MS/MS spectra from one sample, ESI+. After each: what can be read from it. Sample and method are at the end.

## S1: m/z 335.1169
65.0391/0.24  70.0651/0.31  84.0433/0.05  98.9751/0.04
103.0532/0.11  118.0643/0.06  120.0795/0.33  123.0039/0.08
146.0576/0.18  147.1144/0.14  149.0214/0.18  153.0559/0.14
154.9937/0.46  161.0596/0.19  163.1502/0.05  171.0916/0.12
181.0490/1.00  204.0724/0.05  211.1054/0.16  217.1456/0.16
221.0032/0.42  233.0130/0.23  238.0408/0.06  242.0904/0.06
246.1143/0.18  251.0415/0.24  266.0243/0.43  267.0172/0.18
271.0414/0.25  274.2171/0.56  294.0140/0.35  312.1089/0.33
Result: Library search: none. No formula scored well. Fragments with one fitting formula: 70.0651 C4H8N+, 65.0391 C5H5+. Possible markers: 70.0651 (proline immonium). Observed at 14.9 min.

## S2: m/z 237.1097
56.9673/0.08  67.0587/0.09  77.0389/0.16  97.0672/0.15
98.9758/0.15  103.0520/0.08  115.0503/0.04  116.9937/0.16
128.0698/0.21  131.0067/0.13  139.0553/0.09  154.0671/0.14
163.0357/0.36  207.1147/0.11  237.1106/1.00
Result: Ion formula C11H18NaO4+; adduct and structure open. This ion alone may not settle the call. Observed at 14.8 min.

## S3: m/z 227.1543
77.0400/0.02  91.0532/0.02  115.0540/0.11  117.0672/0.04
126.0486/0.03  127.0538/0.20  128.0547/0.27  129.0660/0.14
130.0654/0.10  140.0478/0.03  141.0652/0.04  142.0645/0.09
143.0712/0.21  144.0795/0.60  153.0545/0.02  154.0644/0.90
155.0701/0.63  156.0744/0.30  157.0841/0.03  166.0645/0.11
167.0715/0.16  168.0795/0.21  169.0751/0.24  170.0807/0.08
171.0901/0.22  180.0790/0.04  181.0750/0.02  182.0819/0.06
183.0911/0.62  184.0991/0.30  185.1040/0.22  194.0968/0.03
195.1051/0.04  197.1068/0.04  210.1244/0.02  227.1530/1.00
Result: Best ion formula, uncertain: C15H19N2+. The call may need more than this one scan. Observed at 14.9 min.

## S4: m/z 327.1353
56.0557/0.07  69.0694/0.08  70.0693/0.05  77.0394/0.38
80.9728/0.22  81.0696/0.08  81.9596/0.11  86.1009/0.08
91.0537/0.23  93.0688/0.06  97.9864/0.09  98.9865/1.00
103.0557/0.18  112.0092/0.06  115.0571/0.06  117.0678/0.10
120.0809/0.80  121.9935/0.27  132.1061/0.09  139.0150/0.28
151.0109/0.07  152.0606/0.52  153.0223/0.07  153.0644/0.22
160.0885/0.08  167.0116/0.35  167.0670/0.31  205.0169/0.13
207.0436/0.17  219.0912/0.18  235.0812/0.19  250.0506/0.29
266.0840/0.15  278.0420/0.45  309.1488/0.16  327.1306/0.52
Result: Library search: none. No formula scored well. Fragments with one fitting formula: 120.0809 C8H10N+, 91.0537 C7H7+, 81.0696 C6H9+, 77.0394 C6H5+, 69.0694 C5H9+. Possible markers: 120.0809 (phenylalanine immonium), 91.0537 (benzyl or tropylium). Observed at 14.9 min.

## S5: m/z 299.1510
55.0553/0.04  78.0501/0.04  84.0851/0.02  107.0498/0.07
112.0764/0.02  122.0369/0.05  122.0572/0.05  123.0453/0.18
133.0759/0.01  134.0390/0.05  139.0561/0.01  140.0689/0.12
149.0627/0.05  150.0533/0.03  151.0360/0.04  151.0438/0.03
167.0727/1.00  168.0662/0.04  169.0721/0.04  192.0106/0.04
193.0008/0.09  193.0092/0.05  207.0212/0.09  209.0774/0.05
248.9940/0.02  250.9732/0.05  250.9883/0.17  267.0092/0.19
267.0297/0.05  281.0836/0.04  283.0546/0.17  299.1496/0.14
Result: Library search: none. No formula scored well. Fragments with one fitting formula: 123.0453 C7H7O2+, 107.0498 C7H7O+. Observed at 14.9 min.

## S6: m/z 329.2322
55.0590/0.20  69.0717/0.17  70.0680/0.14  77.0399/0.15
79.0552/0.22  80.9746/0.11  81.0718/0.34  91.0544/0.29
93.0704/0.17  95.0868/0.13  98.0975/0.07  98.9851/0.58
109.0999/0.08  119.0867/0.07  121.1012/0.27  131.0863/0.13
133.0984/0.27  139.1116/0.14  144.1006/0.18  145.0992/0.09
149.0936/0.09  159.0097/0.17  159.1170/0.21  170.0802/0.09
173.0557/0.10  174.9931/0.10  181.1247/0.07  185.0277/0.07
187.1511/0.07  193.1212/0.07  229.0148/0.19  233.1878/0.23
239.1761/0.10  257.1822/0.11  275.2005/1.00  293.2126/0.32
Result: Ion formula C18H33O5+; adduct and structure open. Observed at 14.9 min.

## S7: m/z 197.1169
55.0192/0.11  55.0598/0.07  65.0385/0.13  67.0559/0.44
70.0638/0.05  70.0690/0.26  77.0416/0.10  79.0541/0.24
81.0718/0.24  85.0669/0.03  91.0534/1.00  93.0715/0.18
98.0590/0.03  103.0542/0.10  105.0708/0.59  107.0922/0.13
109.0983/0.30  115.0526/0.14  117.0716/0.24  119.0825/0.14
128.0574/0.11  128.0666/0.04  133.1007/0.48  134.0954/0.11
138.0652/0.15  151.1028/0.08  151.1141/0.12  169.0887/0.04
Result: Ion formula C11H17O3+; adduct and structure open. This ion alone may not settle the call. Observed at 14.8 min.

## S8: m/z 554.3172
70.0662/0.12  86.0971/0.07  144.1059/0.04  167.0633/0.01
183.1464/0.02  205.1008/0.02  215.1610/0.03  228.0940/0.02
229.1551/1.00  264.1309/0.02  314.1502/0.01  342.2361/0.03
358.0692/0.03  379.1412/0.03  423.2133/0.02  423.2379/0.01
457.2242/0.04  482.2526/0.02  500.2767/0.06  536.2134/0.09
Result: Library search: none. No formula scored well. Fragments with one fitting formula: 86.0971 C5H12N+, 70.0662 C4H8N+. Observed at 14.8 min.

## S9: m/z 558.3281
70.0632/0.04  70.0710/0.10  72.0838/0.03  86.0950/0.10
120.0798/0.09 [C8H10N+]  136.0741/0.20  165.1046/0.01  183.1088/1.00 [C4H15N4O4+]
187.1055/0.10  235.1327/0.06 [C14H19O3+]  235.1448/0.20 [C13H19N2O2+]  257.1276/0.02
263.1213/0.06  263.1391/0.26 [C14H19N2O3+]  268.0895/0.03  268.1057/0.03
278.1846/0.02  296.2117/0.03  314.1253/0.07 [C15H16N5O3+]  348.1619/0.07
368.0858/0.07  376.2314/0.04  387.1563/0.02  474.2732/0.04
540.1636/0.04  540.2017/0.13  540.2981/0.09  558.3218/0.23
Result: Best ion formula, uncertain: C29H44N5O6+. (p = 0.79). Observed at 14.9 min.

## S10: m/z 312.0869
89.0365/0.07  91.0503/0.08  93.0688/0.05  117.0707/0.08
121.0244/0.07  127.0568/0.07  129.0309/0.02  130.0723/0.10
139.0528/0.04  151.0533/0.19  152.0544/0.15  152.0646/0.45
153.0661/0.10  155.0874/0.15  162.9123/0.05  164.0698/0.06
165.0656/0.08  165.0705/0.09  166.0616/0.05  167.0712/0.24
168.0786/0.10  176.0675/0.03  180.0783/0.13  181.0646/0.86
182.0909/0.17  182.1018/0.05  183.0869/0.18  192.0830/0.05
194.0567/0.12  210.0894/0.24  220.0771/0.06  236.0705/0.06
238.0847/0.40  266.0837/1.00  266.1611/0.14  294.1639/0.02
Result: C17H14NO5+; most likely C17H13NO5 as [M+H]+. No structure assigned. Observed at 14.9 min.

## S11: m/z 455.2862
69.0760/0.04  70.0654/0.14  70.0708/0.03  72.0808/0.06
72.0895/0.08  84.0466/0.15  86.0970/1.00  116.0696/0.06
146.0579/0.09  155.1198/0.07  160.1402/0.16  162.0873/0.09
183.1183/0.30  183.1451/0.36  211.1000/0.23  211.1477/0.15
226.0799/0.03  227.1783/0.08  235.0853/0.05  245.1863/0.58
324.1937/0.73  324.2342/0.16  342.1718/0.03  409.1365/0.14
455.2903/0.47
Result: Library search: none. No formula scored well. Fragments with one fitting formula: 116.0696 C5H10NO2+, 86.0970 C5H12N+, 72.0808 C4H10N+, 70.0654 C4H8N+. Possible markers: 86.0970 (leucine or isoleucine immonium). Observed at 15.0 min.

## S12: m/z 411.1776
70.0646/0.14 [C4H8N+]  72.0864/0.02  112.0815/0.02  120.0850/0.05
121.0605/0.07 [C3H9N2O3+]  154.0609/0.05 [C6H8N3O2+]  175.0697/0.09  180.0738/0.09
181.0745/0.36 [C9H11NO3+•]  209.0713/1.00 [C13H9N2O+]  216.0944/0.10  218.1239/0.19 [C7H16N5O3+]
221.0611/0.06 [C15H9O2+]  227.0846/0.20  236.0807/0.03  237.0646/0.58
237.0879/0.27  245.0912/0.24 [C13H13N2O3+]  253.1689/0.03  279.1338/0.11
279.1668/0.04  297.1254/0.07 [C17H17N2O3+]  307.1667/0.04  351.1415/0.20
358.2359/0.12  375.2565/0.17  375.2702/0.13  393.1520/0.04
393.1870/0.32  393.2513/0.21  393.2849/0.43  394.1614/0.09
Result: Best ion formula, uncertain: C20H23N6O4+. (p = 0.57). Observed at 15.0 min.
Chance of each structure for C20H22N6O4 [M+H]+: Cc1ccc2nc3ccc(C(=O)NC(CCCNC(=N)N)C(=O)O)cn3c(=O)c2c1 (in silico) 0.11; not listed 0.89

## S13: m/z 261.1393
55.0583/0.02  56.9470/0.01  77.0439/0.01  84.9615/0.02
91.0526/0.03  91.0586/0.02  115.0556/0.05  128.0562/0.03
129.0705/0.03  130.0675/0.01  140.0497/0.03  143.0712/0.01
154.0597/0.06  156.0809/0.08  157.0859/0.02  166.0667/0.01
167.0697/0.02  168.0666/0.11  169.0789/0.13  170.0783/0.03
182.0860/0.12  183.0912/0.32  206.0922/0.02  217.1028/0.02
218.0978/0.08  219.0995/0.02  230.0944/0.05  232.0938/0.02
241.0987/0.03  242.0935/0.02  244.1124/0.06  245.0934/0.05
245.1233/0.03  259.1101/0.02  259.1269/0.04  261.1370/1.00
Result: C18H17N2+; most likely C18H16N2 as [M+H]+. No structure assigned. Observed at 14.9 min.

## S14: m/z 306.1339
55.9393/0.03  67.0558/0.03  69.0712/0.06  70.0711/0.05
79.0582/0.16  81.0378/0.05  82.0324/0.03  87.0411/0.05
91.0529/0.23  105.0694/0.08 [C8H9+]  106.0605/0.10  107.0506/0.02
119.0519/0.21  120.0782/0.06  121.0669/0.02  130.0683/0.07
135.0416/0.02  137.0218/0.07  148.0436/0.02  148.0754/0.12 [C9H10NO+]
160.0761/0.10 [C10H10NO+]  175.0363/0.03  176.0688/0.49  180.0759/0.03
181.0639/0.03  188.0964/0.03  190.0904/0.11  191.0606/0.05
192.0704/0.56  204.0664/1.00 [C11H10NO3+]  218.0720/0.09  221.0414/0.03
260.0856/0.36  260.1266/0.43 [C15H18NO3+]  260.1387/0.14  288.1860/0.13
Result: C16H20NO5+; most likely C16H19NO5 as [M+H]+. No structure assigned. (p = 0.81). Observed at 14.9 min.

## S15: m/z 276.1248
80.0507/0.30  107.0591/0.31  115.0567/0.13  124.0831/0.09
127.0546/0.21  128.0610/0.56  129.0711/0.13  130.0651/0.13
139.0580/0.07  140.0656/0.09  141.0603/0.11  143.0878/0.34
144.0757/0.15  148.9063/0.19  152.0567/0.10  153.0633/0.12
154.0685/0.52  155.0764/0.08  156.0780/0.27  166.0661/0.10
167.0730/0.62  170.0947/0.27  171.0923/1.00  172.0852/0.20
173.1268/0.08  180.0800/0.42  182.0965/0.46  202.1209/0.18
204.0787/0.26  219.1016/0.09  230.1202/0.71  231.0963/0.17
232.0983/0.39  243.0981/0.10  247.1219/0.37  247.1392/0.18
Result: Best ion formula, uncertain: C15H18NO4+. A better scan would help confirm this. Observed at 15.0 min.

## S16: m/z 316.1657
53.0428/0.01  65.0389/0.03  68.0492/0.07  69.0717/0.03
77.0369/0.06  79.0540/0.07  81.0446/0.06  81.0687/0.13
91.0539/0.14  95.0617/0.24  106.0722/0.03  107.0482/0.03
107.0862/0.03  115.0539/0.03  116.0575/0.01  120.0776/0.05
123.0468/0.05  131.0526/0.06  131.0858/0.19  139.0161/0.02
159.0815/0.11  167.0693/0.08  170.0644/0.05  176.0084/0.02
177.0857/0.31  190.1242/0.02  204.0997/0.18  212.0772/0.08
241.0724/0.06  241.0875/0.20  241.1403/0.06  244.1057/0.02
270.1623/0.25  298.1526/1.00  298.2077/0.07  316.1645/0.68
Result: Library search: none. No formula scored well. Losses from the precursor: CH2O2 to 270.1623. Fragments with one fitting formula: 131.0858 C10H11+, 91.0539 C7H7+, 81.0446 C4H5N2+, 79.0540 C6H7+, 68.0492 C4H6N+. Observed at 15.0 min.

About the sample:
Source given for the study: vinegar
Mass spectrometer: Agilent 5977B,  TripleTOF5600
Material: commercial vinegar
Title: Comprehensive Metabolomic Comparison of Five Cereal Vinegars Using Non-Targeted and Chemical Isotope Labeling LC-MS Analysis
Tags: GC-MS, LC-MS
